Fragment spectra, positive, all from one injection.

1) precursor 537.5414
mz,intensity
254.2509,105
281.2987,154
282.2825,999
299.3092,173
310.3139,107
C34H69N2O2+; most likely C34H68N2O2 as [M+H]+. No structure assigned. Class: Fatty Acyls. Eluted at 3493 s.
Assigned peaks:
- 310.3139: C20H40NO+
- 299.3092: C18H39N2O+
- 282.2825: C18H36NO+
- 281.2987: C18H37N2+
- 254.2509: C16H32NO+
Structure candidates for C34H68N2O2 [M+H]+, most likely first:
- N-[2-(hexadecanoylamino)ethyl]hexadecanamide, CCCCCCCCCCCCCCCC(=O)NCCNC(=O)CCCCCCCCCCCCCCC: 0.30
- CCCCCCCCCCCCCCCCCC(=O)NCCNC(=O)CCCCCCCCCCCCC (in silico): 0.04
- other: 0.66

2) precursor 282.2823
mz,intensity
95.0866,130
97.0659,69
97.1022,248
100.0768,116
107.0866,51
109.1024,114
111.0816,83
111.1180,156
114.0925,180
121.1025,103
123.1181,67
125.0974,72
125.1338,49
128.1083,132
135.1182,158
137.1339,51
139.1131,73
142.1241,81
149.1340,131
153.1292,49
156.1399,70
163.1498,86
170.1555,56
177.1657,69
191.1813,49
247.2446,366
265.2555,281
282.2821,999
Probably FA 18:1 amide, C18H35NO, as [M+H]+. Eluted at 3505 s.
Assigned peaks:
- 282.2821: C18H36NO+ (precursor)
- 265.2555: C18H33O+ (loss of NH3)
- 247.2446: C18H31+ (loss of H2O + NH3)
- 170.1555: C10H20NO+ (loss of C8H16)
- 156.1399: C9H18NO+ (loss of C9H18)
- 153.1292: C10H17O+ (loss of C8H19N)
- 149.1340: C11H17+ (loss of C7H19NO)
- 142.1241: C8H16NO+ (loss of C10H20)
- 139.1131: C9H15O+ (loss of C9H21N)
- 137.1339: C10H17+ (loss of C8H19NO)
- 135.1182: C10H15+ (loss of C8H21NO)
- 128.1083: C7H14NO+ (loss of C11H22)
- 125.1338: C9H17+ (loss of C9H19NO)
- 125.0974: C8H13O+ (loss of C10H23N)
- 123.1181: C9H15+ (loss of C9H21NO)
- 121.1025: C9H13+ (loss of C9H23NO)
- 114.0925: C6H12NO+ (loss of C12H24)
- 111.1180: C8H15+ (loss of C10H21NO)
- 111.0816: C7H11O+ (loss of C11H25N)
- 109.1024: C8H13+ (loss of C10H23NO)
- 107.0866: C8H11+ (loss of C10H25NO)
- 100.0768: C5H10NO+ (loss of C13H26)
- 97.1022: C7H13+ (loss of C11H23NO)
- 97.0659: C6H9O+ (loss of C12H27N)
- 95.0866: C7H11+ (loss of C11H25NO)

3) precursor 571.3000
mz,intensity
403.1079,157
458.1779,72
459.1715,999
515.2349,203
Tentatively Belfosdil, CCCCOP(=O)(CC(CCOc1ccccc1)CP(=O)(OCCCC)OCCCC)OCCCC or a related isomer (C27H50O7P2, [M+Na]+). Class: Organic phosphonic acids and derivatives. Eluted at 3505 s.
Assigned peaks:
- 515.2349: C23H42NaO7P2+ (loss of C4H8)
- 459.1715: C19H34NaO7P2+ (loss of C8H16)
- 403.1079: C15H26NaO7P2+ (loss of C12H24)
Structure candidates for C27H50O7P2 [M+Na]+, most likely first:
- Belfosdil, CCCCOP(=O)(CC(CCOc1ccccc1)CP(=O)(OCCCC)OCCCC)OCCCC: 0.29
- other: 0.71

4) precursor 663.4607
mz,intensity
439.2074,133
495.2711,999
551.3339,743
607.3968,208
Likely Tris(2,4-di-tert-butylphenyl)phosphate, CC(C)(C)c1ccc(OP(=O)(Oc2ccc(C(C)(C)C)cc2C(C)(C)C)Oc2ccc(C(C)(C)C)cc2C(C)(C)C)c(C(C)(C)C)c1 (C42H63O4P, [M+H]+). Class: Organic phosphoric acids and derivatives. Eluted at 3509 s.
Assigned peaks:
- 607.3968: C38H56O4P+ (loss of C4H8)
- 551.3339: C34H48O4P+ (loss of C8H16)
- 495.2711: C30H40O4P+ (loss of C12H24)
- 439.2074: C26H32O4P+
Structure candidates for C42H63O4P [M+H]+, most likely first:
- Tris(2,4-di-tert-butylphenyl)phosphate, CC(C)(C)c1ccc(OP(=O)(Oc2ccc(C(C)(C)C)cc2C(C)(C)C)Oc2ccc(C(C)(C)C)cc2C(C)(C)C)c(C(C)(C)C)c1: 0.80
- tris(3,5-ditert-butylphenyl) phosphate, CC(C)(C)c1cc(OP(=O)(Oc2cc(C(C)(C)C)cc(C(C)(C)C)c2)Oc2cc(C(C)(C)C)cc(C(C)(C)C)c2)cc(C(C)(C)C)c1: 0.04
- other: 0.16

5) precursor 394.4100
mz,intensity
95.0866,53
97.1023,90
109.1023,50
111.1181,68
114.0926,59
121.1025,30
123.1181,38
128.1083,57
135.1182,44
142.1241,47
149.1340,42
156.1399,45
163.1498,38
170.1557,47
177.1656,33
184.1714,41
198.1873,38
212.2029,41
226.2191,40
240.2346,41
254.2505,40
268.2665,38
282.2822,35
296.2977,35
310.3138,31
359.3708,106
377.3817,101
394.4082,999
Probably FA 26:1 amide, C26H51NO, as [M+H]+. Eluted at 3510 s.
Assigned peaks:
- 394.4082: C26H52NO+ (precursor)
- 377.3817: C26H49O+ (loss of NH3)
- 359.3708: C26H47+ (loss of H2O + NH3)
- 310.3138: C20H40NO+ (loss of C6H12)
- 296.2977: C19H38NO+ (loss of C7H14)
- 282.2822: C18H36NO+ (loss of C8H16)
- 268.2665: C17H34NO+ (loss of C9H18)
- 254.2505: C16H32NO+ (loss of C10H20)
- 240.2346: C15H30NO+ (loss of C11H22)
- 226.2191: C14H28NO+ (loss of C12H24)
- 212.2029: C13H26NO+ (loss of C13H26)
- 198.1873: C12H24NO+ (loss of C14H28)
- 184.1714: C11H22NO+
- 177.1656: C13H21+
- 170.1557: C10H20NO+
- 163.1498: C12H19+
- 156.1399: C9H18NO+
- 149.1340: C11H17+
- 142.1241: C8H16NO+
- 135.1182: C10H15+
- 128.1083: C7H14NO+
- 123.1181: C9H15+
- 121.1025: C9H13+
- 114.0926: C6H12NO+
- 111.1181: C8H15+
- 109.1023: C8H13+
- 97.1023: C7H13+
- 95.0866: C7H11+

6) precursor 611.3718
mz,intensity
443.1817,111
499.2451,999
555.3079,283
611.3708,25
Tentative composition C40H52O3P+. Class: Benzene and substituted derivatives. Eluted at 3512 s.
Assigned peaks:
- 611.3708: C40H52O3P+ (precursor)
- 555.3079: C36H44O3P+ (loss of C4H8)
- 499.2451: C32H36O3P+ (loss of C8H16)
- 443.1817: C28H28O3P+ (loss of C12H24)
Structure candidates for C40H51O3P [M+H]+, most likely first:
- CC(C)(C)c1ccc(OP(Oc2ccc(-c3ccccc3)cc2)Oc2ccc(C(C)(C)C)cc2C(C)(C)C)c(C(C)(C)C)c1 (in silico): 0.10
- other: 0.90

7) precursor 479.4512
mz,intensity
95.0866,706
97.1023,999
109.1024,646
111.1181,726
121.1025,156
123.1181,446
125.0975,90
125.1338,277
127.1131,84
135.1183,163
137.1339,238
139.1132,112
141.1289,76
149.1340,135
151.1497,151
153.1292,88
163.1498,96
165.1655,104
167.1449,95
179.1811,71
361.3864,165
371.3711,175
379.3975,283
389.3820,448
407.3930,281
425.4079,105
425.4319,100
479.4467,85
Tentative composition C31H59O3+. Eluted at 3519 s.
Assigned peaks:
- 479.4467: C31H59O3+ (precursor)
- 425.4079: C27H53O3+ (loss of C4H6)
- 407.3930: C27H51O2+ (loss of C4H8O)
- 389.3820: C27H49O+ (loss of C4H10O2)
- 379.3975: C26H51O+ (loss of C5H8O2)
- 361.3864: C26H49+ (loss of C5H10O3)
- 179.1811: C13H23+
- 167.1449: C11H19O+
- 165.1655: C12H21+
- 163.1498: C12H19+
- 153.1292: C10H17O+
- 151.1497: C11H19+
- 149.1340: C11H17+
- 141.1289: C9H17O+
- 139.1132: C9H15O+
- 137.1339: C10H17+
- 135.1183: C10H15+
- 127.1131: C8H15O+
- 125.1338: C9H17+
- 125.0975: C8H13O+
- 123.1181: C9H15+
- 121.1025: C9H13+
- 111.1181: C8H15+
- 109.1024: C8H13+
- 97.1023: C7H13+
- 95.0866: C7H11+

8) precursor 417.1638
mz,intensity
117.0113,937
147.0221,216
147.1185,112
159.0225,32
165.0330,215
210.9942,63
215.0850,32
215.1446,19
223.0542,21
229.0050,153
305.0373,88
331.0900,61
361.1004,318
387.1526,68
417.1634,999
Tentatively CC(C)(C)c1ccc(OP2OCC3(COP(O)OC3)CO2)c(C(C)(C)C)c1 or a related isomer (C19H30O6P2, [M+H]+). Eluted at 3525 s.
Assigned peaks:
- 417.1634: C19H31O6P2+ (precursor)
- 387.1526: C18H29O5P2+ (loss of CH2O)
- 361.1004: C15H23O6P2+ (loss of C4H8)
- 331.0900: C14H21O5P2+ (loss of C5H10O)
- 305.0373: C11H15O6P2+ (loss of C8H16)
- 147.1185: C11H15+
- 147.0221: C5H8O3P+
Structure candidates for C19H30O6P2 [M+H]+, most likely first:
- CC(C)(C)c1ccc(OP2OCC3(COP(O)OC3)CO2)c(C(C)(C)C)c1: 0.35
- CC(C)(C)c1cccc(C(C)(C)C)c1OP1OCC2(COP(O)OC2)CO1 (in silico): 0.03
- other: 0.62

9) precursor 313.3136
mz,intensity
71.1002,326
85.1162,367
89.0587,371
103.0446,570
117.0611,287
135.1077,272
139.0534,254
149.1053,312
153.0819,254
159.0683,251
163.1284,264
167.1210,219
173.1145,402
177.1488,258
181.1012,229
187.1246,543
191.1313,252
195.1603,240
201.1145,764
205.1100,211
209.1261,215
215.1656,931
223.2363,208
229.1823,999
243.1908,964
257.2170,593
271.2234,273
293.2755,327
Composition C20H41O2+; not identified further. A better scan would help confirm this. Much of the strong signal is not assigned to this ion. Eluted at 3538 s.

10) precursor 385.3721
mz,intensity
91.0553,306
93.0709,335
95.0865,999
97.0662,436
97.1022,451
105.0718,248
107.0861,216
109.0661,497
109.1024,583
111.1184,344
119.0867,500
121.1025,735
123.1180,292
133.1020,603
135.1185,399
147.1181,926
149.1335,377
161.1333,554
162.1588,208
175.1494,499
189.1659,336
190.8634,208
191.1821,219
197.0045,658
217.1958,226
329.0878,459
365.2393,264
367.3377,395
Tentative composition C24H49O3+. This ion alone may not settle the call. Eluted at 3538 s.
Assigned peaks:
- 191.1821: C14H23+ (loss of C10H26O3)
- 189.1659: C14H21+ (loss of C10H28O3)
- 175.1494: C13H19+
- 161.1333: C12H17+
- 149.1335: C11H17+
- 147.1181: C11H15+
- 135.1185: C10H15+
- 133.1020: C10H13+
- 123.1180: C9H15+
- 121.1025: C9H13+
- 119.0867: C9H11+
- 111.1184: C8H15+
- 109.1024: C8H13+
- 109.0661: C7H9O+
- 107.0861: C8H11+
- 105.0718: C8H9+
- 97.1022: C7H13+
- 97.0662: C6H9O+
- 95.0865: C7H11+
- 93.0709: C7H9+
- 91.0553: C7H7+

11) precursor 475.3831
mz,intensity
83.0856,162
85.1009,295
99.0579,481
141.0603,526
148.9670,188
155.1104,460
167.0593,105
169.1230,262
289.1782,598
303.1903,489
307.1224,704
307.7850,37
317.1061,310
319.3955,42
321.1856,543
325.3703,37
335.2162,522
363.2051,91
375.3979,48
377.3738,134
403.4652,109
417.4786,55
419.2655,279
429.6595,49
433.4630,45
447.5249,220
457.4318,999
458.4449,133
Tentative composition C30H51O4+. A better scan would help confirm this. Much of the strong signal is not assigned to this ion. Eluted at 3557 s.

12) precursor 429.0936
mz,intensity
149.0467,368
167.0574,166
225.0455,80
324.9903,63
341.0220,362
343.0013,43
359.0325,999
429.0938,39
Reads as siloxane background ion. Eluted at 3563 s.

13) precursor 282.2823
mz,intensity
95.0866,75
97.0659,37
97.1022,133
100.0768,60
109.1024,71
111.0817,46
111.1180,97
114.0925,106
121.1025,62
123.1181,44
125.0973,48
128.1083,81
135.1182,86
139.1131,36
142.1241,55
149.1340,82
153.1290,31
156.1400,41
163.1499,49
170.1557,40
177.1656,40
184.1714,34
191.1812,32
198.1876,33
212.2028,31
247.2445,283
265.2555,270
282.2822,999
Probably FA 18:1 amide, C18H35NO, as [M+H]+. Eluted at 3565 s.
Assigned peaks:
- 282.2822: C18H36NO+ (precursor)
- 265.2555: C18H33O+ (loss of NH3)
- 247.2445: C18H31+ (loss of H2O + NH3)
- 212.2028: C13H26NO+ (loss of C5H10)
- 198.1876: C12H24NO+ (loss of C6H12)
- 184.1714: C11H22NO+ (loss of C7H14)
- 170.1557: C10H20NO+ (loss of C8H16)
- 156.1400: C9H18NO+ (loss of C9H18)
- 153.1290: C10H17O+ (loss of C8H19N)
- 149.1340: C11H17+ (loss of C7H19NO)
- 142.1241: C8H16NO+ (loss of C10H20)
- 139.1131: C9H15O+ (loss of C9H21N)
- 135.1182: C10H15+ (loss of C8H21NO)
- 128.1083: C7H14NO+ (loss of C11H22)
- 125.0973: C8H13O+ (loss of C10H23N)
- 123.1181: C9H15+ (loss of C9H21NO)
- 121.1025: C9H13+ (loss of C9H23NO)
- 114.0925: C6H12NO+ (loss of C12H24)
- 111.1180: C8H15+ (loss of C10H21NO)
- 111.0817: C7H11O+ (loss of C11H25N)
- 109.1024: C8H13+ (loss of C10H23NO)
- 100.0768: C5H10NO+ (loss of C13H26)
- 97.1022: C7H13+ (loss of C11H23NO)
- 97.0659: C6H9O+ (loss of C12H27N)
- 95.0866: C7H11+ (loss of C11H25NO)

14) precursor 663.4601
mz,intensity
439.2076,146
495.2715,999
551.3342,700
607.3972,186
Likely Tris(2,4-di-tert-butylphenyl)phosphate, CC(C)(C)c1ccc(OP(=O)(Oc2ccc(C(C)(C)C)cc2C(C)(C)C)Oc2ccc(C(C)(C)C)cc2C(C)(C)C)c(C(C)(C)C)c1 (C42H63O4P, [M+H]+). Class: Organic phosphoric acids and derivatives. Eluted at 3573 s.
Assigned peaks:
- 607.3972: C38H56O4P+ (loss of C4H8)
- 551.3342: C34H48O4P+ (loss of C8H16)
- 495.2715: C30H40O4P+ (loss of C12H24)
- 439.2076: C26H32O4P+
Structure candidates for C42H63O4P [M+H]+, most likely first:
- Tris(2,4-di-tert-butylphenyl)phosphate, CC(C)(C)c1ccc(OP(=O)(Oc2ccc(C(C)(C)C)cc2C(C)(C)C)Oc2ccc(C(C)(C)C)cc2C(C)(C)C)c(C(C)(C)C)c1: 0.80
- tris(3,5-ditert-butylphenyl) phosphate, CC(C)(C)c1cc(OP(=O)(Oc2cc(C(C)(C)C)cc(C(C)(C)C)c2)Oc2cc(C(C)(C)C)cc(C(C)(C)C)c2)cc(C(C)(C)C)c1: 0.04
- other: 0.16

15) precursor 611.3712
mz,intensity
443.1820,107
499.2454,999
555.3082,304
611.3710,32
Tentative composition C40H52O3P+. Class: Benzene and substituted derivatives. Eluted at 3574 s.
Assigned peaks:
- 611.3710: C40H52O3P+ (precursor)
- 555.3082: C36H44O3P+ (loss of C4H8)
- 499.2454: C32H36O3P+ (loss of C8H16)
- 443.1820: C28H28O3P+ (loss of C12H24)
Structure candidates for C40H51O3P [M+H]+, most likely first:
- CC(C)(C)c1ccc(OP(Oc2ccc(-c3ccccc3)cc2)Oc2ccc(C(C)(C)C)cc2C(C)(C)C)c(C(C)(C)C)c1 (in silico): 0.10
- other: 0.90

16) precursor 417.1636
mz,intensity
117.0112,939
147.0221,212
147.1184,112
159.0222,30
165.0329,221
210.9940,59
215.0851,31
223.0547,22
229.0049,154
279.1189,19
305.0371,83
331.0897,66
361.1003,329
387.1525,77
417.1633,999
Tentatively CC(C)(C)c1ccc(OP2OCC3(COP(O)OC3)CO2)c(C(C)(C)C)c1 or a related isomer (C19H30O6P2, [M+H]+). Eluted at 3586 s.
Assigned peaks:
- 417.1633: C19H31O6P2+ (precursor)
- 387.1525: C18H29O5P2+ (loss of CH2O)
- 361.1003: C15H23O6P2+ (loss of C4H8)
- 331.0897: C14H21O5P2+ (loss of C5H10O)
- 305.0371: C11H15O6P2+ (loss of C8H16)
- 210.9940: C5H9O5P2+
- 147.1184: C11H15+
- 147.0221: C5H8O3P+
Structure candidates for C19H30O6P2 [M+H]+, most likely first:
- CC(C)(C)c1ccc(OP2OCC3(COP(O)OC3)CO2)c(C(C)(C)C)c1: 0.35
- CC(C)(C)c1cccc(C(C)(C)C)c1OP1OCC2(COP(O)OC2)CO1 (in silico): 0.03
- other: 0.62

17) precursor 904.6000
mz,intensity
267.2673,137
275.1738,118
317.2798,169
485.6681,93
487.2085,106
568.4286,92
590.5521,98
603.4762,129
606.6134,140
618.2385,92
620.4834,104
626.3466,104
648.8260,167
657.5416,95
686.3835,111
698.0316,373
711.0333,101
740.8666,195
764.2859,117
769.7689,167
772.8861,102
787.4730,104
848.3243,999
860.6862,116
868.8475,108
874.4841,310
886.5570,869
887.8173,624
Tentative composition C47H87NO13P+. A better scan would help confirm this. Eluted at 3589 s.

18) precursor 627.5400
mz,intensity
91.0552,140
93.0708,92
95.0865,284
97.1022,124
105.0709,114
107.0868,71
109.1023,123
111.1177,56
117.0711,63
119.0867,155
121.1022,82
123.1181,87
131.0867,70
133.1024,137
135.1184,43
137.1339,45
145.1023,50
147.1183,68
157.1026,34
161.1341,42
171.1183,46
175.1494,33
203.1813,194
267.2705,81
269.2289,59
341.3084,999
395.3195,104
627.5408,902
Tentative composition C41H71O4+. Eluted at 3591 s.
Assigned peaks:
- 627.5408: C41H71O4+ (precursor)
- 395.3195: C24H43O4+
- 341.3084: C21H41O3+
- 269.2289: C20H29+
- 267.2705: C18H35O+
- 203.1813: C15H23+
- 171.1183: C13H15+
- 161.1341: C12H17+
- 147.1183: C11H15+
- 145.1023: C11H13+
- 137.1339: C10H17+
- 135.1184: C10H15+
- 133.1024: C10H13+
- 131.0867: C10H11+
- 123.1181: C9H15+
- 121.1022: C9H13+
- 119.0867: C9H11+
- 117.0711: C9H9+
- 111.1177: C8H15+
- 109.1023: C8H13+
- 107.0868: C8H11+
- 105.0709: C8H9+
- 97.1022: C7H13+
- 95.0865: C7H11+
- 93.0708: C7H9+
- 91.0552: C7H7+

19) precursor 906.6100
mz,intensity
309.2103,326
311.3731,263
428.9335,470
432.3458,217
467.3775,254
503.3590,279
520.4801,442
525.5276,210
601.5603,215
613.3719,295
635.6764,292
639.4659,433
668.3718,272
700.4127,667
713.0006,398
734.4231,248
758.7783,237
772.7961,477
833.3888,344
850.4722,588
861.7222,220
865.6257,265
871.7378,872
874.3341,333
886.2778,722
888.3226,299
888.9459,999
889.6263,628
Tentative composition C47H87NO13P+. What was isolated is the M+2 isotope of that ion. Eluted at 3601 s.

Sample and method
Source: Mus musculus
Mass spectrometer: LTQ Orbitrap Velos
Preparation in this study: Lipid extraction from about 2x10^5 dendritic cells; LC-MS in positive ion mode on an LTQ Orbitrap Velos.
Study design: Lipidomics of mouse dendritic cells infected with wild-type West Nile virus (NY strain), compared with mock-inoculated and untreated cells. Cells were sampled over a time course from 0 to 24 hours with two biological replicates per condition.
Treatment: untreated
Method: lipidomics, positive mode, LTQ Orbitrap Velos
Time: 0 h
Material: dendritic cells
Data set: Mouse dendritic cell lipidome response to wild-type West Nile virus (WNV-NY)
Tags: omics, proteomics, West Nile virus
